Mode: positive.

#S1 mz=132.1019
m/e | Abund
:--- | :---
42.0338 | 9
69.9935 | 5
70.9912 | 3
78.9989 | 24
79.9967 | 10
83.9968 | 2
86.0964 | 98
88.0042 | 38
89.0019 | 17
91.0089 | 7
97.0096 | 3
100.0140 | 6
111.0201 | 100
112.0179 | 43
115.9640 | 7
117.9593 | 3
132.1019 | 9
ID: Ion formula C6H14NO2+; adduct and structure open. This scan alone may not settle the call. Much of the strong signal is not assigned to this ion. The spectrum may be mixed. Eluted at 7.6 min. CE 30.

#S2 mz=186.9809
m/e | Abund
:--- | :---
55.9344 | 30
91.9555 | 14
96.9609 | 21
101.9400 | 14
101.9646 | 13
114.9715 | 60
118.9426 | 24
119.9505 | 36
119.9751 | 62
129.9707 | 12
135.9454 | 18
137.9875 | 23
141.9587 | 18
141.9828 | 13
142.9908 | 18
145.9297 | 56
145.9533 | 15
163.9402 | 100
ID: Reads as inorganic or metal-containing ion. (p = 0.80) The spectrum may be mixed. Eluted at 7.6 min. CE 30.

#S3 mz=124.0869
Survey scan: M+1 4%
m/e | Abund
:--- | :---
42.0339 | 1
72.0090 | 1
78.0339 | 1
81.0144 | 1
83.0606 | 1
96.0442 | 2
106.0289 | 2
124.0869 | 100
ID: Tentative composition C6H10N3+. Eluted at 7.6 min. CE 30.

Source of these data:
Organism: Lacticaseibacillus casei
MS platform: Thermo Orbitrap Exploris 120
Method: positive ion mode, reversed phase
Treatment: hydrogen peroxide oxidative stress
Material: bacterial cells
Medium: MRS
Time: 2 hours
Dose: 1.5 mM
Genotype: evolved strain
Dataset: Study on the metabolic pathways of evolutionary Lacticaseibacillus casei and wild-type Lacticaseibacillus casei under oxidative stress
